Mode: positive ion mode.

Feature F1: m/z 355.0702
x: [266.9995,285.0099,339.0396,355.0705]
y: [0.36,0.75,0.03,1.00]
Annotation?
Reads as siloxane background ion. Observed at 11.8 min.

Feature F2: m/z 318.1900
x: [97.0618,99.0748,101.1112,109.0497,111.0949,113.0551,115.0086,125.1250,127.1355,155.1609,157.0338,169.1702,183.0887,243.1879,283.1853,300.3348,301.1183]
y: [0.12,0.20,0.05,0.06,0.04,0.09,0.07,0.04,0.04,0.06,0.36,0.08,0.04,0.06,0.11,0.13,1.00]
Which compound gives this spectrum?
Ion formula C15H28NO6+; adduct and structure open. A better scan would help confirm this. Much of the strong signal is not assigned to this ion. Observed at 11.9 min.

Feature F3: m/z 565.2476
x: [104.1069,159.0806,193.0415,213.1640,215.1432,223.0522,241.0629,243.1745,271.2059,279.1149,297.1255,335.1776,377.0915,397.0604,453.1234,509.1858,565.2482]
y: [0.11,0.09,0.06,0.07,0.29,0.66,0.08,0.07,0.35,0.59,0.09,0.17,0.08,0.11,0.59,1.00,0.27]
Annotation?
Ion formula probably C29H43O7P2+. Observed at 12.2 min.
Fragment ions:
m/z 565.2482 precursor
m/z 509.1858 C25H35O7P2+ loss of C4H8
m/z 453.1234 C21H27O7P2+ loss of C8H16
m/z 397.0604 C17H19O7P2+ loss of C12H24
m/z 377.0915 C15H23O7P2+ loss of C14H20
m/z 335.1776 C19H28O3P+
m/z 297.1255 C15H22O4P+
m/z 279.1149 C15H20O3P+
m/z 271.2059 C19H27O+
m/z 243.1745 C17H23O+
m/z 241.0629 C11H14O4P+
m/z 223.0522 C11H12O3P+
m/z 215.1432 C15H19O+
m/z 213.1640 C16H21+
m/z 159.0806 C11H11O+

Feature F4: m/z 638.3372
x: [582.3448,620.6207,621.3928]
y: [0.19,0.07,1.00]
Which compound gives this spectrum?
Ion formula probably C33H54NO7P2+. This ion alone may not settle the call. Much of the strong signal is not assigned to this ion. Observed at 12.2 min.

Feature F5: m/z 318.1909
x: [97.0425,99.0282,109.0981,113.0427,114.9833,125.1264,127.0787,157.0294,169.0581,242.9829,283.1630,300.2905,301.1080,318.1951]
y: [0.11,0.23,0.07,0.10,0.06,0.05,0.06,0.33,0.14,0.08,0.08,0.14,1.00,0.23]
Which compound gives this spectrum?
Ion formula C15H28NO6+; adduct and structure open. A better scan would help confirm this. Much of the strong signal is not assigned to this ion. Observed at 12.6 min.

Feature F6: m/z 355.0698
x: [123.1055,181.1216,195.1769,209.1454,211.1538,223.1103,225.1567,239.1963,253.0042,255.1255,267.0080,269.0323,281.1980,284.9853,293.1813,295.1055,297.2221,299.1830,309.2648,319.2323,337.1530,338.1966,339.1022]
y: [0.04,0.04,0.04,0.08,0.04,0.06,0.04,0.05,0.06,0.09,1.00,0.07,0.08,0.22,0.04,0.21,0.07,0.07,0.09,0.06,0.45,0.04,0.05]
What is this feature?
Reads as siloxane background ion. A better scan would help confirm this. Observed at 11.3 min.

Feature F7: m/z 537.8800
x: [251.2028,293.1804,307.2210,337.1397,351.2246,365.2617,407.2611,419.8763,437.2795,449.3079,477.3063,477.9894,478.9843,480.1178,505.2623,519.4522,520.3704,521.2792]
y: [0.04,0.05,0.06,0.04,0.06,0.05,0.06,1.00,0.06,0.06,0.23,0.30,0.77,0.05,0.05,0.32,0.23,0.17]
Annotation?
Reads as inorganic or metal-containing ion. A better scan would help confirm this. Observed at 12.6 min.

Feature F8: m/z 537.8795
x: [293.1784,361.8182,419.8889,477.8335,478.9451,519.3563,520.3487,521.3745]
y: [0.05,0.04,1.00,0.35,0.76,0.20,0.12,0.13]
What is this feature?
Reads as inorganic or metal-containing ion. Observed at 12.0 min.

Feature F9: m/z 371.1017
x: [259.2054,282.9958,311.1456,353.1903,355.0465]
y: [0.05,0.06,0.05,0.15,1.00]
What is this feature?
Reads as siloxane background ion. A better scan would help confirm this. Observed at 11.4 min.

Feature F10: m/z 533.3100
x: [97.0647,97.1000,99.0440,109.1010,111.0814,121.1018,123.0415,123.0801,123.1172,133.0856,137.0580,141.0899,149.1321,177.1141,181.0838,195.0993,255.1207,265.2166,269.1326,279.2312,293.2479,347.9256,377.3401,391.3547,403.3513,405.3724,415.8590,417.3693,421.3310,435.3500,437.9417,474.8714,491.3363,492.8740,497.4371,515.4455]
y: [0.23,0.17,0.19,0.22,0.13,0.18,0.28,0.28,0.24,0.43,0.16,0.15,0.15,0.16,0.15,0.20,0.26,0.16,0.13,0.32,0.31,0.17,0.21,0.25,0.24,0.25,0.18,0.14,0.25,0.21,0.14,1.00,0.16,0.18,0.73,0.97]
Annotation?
Small ions: 149.1321 C11H17+, 133.0856 C6H13O3+, 123.1172 C9H15+, 123.0801 C8H11O+, 121.1018 C9H13+, 109.1010 C8H13+, 99.0440 C5H7O2+, 97.0647 C6H9O+. Often a marker: 133.0856 (polyethylene glycol unit); isomers are possible. No confident formula. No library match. Observed at 11.7 min.

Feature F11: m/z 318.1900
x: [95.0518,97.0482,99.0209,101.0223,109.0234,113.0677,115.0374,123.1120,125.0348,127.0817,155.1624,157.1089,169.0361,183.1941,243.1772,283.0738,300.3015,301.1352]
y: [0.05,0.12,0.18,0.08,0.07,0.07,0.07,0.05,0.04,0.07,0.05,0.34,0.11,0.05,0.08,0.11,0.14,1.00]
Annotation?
Ion formula C15H28NO6+; adduct and structure open. A better scan would help confirm this. Much of the strong signal is not assigned to this ion. Observed at 11.4 min.

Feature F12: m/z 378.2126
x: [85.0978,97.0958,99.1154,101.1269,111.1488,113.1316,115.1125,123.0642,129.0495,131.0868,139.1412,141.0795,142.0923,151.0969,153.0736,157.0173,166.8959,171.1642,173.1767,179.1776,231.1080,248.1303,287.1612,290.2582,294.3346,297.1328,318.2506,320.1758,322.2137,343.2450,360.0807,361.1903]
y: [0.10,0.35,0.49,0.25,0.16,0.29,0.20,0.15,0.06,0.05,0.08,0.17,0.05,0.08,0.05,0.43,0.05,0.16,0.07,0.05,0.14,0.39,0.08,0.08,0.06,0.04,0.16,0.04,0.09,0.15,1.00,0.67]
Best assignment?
Ion formula probably C17H32NO8+. A better scan would help confirm this. Observed at 12.5 min.

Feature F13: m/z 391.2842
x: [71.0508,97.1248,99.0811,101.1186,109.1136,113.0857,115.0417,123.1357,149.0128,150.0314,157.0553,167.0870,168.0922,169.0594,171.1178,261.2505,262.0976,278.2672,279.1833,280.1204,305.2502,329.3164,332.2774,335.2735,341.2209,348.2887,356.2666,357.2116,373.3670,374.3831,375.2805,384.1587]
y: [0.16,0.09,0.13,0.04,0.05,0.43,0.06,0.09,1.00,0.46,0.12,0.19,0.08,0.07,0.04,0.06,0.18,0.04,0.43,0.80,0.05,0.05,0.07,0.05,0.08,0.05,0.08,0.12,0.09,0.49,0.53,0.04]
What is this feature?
Ion formula probably C24H39O4+. A better scan would help confirm this. Much of the strong signal is not assigned to this ion. Observed at 12.5 min.

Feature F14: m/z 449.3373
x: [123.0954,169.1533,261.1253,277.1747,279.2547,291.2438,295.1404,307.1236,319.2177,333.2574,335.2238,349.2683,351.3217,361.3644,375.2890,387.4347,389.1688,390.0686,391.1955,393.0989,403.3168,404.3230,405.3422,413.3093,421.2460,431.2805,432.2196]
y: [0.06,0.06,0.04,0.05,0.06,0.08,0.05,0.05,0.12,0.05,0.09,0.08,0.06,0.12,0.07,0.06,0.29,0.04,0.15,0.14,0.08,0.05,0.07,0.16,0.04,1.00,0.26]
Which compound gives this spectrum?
Ion formula probably C26H45N2O4+. A better scan would help confirm this. Observed at 11.9 min.

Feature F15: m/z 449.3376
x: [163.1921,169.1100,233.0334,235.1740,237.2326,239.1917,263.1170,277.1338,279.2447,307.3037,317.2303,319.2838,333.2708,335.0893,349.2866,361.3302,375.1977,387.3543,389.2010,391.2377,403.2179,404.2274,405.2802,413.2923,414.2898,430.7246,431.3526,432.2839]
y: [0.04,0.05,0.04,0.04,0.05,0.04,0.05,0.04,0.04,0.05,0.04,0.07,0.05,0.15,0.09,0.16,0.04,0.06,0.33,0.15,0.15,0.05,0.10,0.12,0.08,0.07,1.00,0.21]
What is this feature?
Ion formula probably C26H45N2O4+. A better scan would help confirm this. Observed at 11.5 min.

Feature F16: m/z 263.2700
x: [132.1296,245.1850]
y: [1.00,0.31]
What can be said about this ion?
Ion formula probably C14H35N2O2+. A better scan would help confirm this. Much of the strong signal is not assigned to this ion. Observed at 11.2 min.

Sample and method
Sample origin: Homo sapiens
Mass spectrometer: LTQ Velos ETD
Clinical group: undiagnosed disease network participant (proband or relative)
Method: LC-MS/MS lipidomics positive mode
Material: blood plasma
Study: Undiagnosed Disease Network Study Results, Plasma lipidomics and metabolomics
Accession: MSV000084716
